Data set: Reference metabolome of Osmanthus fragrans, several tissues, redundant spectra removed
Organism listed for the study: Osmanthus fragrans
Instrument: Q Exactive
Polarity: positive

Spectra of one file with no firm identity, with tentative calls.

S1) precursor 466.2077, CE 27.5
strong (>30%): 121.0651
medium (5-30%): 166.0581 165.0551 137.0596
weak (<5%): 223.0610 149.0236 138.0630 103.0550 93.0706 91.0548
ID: Candidate ion formulas, none certain: C23H32NO9+ (80% of fragment height). Under C23H32NO9+: main product ions: 165.0551 C9H9O3+, 137.0596 C8H9O2+, 121.0651 C8H9O+, 93.0706 C7H9+.

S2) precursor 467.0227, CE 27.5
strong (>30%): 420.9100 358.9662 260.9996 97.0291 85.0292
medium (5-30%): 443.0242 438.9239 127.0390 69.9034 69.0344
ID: By mass alone: 127.0390 C6H7O3+, 97.0291 C5H5O2+.

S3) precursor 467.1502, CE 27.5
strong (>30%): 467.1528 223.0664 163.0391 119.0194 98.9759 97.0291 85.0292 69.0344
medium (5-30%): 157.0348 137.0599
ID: By mass alone: 97.0291 C5H5O2+, 85.0292 C4H5O2+.

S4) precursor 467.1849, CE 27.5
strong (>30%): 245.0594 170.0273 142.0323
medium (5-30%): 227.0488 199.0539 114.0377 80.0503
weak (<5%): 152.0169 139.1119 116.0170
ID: Candidate ion formulas, none certain: C22H31N2O7S+ (88% of fragment height). Top candidate: [M+H]+ of C22H30N2O7S. Under C22H31N2O7S+: peaks explained: 170.0273 C7H8NO2S+, 152.0169 C7H6NOS+, 142.0323 C6H8NOS+, 139.1119 C9H15O+, 114.0377 C5H8NS+, 80.0503 C5H6N+.

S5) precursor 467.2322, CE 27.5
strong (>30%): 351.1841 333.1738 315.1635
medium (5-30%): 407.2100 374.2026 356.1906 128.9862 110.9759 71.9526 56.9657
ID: Unassigned.

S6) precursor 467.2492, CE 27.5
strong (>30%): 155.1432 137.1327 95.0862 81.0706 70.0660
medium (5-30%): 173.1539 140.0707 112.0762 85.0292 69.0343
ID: By mass alone: 173.1539 C10H21O2+, 155.1432 C10H19O+, 140.0707 C7H10NO2+, 137.1327 C10H17+, 112.0762 C6H10NO+, 95.0862 C7H11+, 81.0706 C6H9+.

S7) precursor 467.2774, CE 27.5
strong (>30%): 313.2738 [C19H37O3+] 155.0105 [C3H8O5P+] 98.9847 [H4O4P+]
medium (5-30%): 449.2641 109.1015 [C8H13+] 95.0861 [C7H11+] 85.1020 [C6H13+] 81.0706 [C6H9+] 71.0864 [C5H11+] 57.0708 [C4H9+]
ID: Ion formula probably C22H44O8P+. Estimated probability 0.68.

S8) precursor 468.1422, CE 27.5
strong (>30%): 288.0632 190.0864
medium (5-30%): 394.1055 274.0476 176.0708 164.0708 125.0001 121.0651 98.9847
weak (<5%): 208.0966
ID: Candidate ion formulas, none certain: C21H27NO9P+ (97% of fragment height). By mass alone: 121.0651 C8H9O+.

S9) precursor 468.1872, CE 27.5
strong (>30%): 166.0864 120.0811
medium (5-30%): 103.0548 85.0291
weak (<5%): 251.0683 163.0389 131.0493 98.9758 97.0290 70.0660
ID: By mass alone: 120.0811 C8H10N+, 103.0548 C8H7+, 85.0291 C4H5O2+. Often a marker: 120.0811 (phenylalanine immonium); isomers are possible.

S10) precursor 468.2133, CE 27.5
strong (>30%): 468.2133 [C25H30N3O6+ (precursor)] 178.0864 [C10H12NO2+] 95.0610 [C5H7N2+]
medium (5-30%): 316.1294 [C16H18N3O4+] 272.1395 [C15H18N3O2+] 222.0763 [C11H12NO4+] 146.0603 [C9H8NO+] 121.0651 [C8H9O+] 93.0705 [C7H9+] 68.0503 [C4H6N+]
ID: Likely formula C25H29N3O6 ([M+H]+, ion C25H30N3O6+). Estimated probability 0.71.

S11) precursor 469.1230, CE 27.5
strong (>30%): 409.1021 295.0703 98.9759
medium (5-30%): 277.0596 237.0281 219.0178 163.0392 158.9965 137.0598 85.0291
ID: Likely calcium adduct ion: CaC13H32NO12Cl+. Estimated probability 0.50.

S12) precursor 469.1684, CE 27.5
strong (>30%): 469.1684 [C20H30NaO11+ (precursor)]
medium (5-30%): 232.0708 [C11H13NaO4+•]
weak (<5%): 438.1494 [C19H27NaO10+•] 307.1656 275.0882 259.0785 [C9H16NaO7+] 185.0422 [C6H10NaO5+] 138.0914 113.0212 [C3H6NaO3+] 95.0110 [C3H4NaO2+]
ID: Tentatively COc1cc(C=CCO)cc(OC)c1OC(CO)COC1OC(CO)C(O)C(O)C1O or a related isomer (C20H30O11, [M+Na]+). Class: Organooxygen compounds. Estimated probability 0.62.
Candidates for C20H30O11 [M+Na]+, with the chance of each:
- COc1cc(C=CCO)cc(OC)c1OC(CO)COC1OC(CO)C(O)C(O)C1O 0.62
- something else 0.38

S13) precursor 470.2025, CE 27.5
strong (>30%): 128.0709 [C6H10NO2+] 82.0658 [C5H8N+]
medium (5-30%): 470.2026 [C22H32NO10+ (precursor)] 332.1342 [C14H22NO8+] 314.1236 [C14H20NO7+] 296.1133 [C14H18NO6+] 188.0920 [C8H14NO4+] 142.0864 [C7H12NO2+] 121.0651 [C8H9O+] 55.0551 [C4H7+]
ID: Ion formula probably C22H32NO10+. Estimated probability 0.77.

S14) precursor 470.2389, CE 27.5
strong (>30%): 121.0651 [C8H9O+]
medium (5-30%): 93.0705 [C7H9+]
weak (<5%): 181.0496 103.0548 91.0548 [C7H7+]
ID: Ion formula probably C23H36NO9+. Estimated probability 0.61.

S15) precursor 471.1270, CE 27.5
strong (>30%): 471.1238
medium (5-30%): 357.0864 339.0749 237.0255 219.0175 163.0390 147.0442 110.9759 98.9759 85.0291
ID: By mass alone: 85.0291 C4H5O2+.
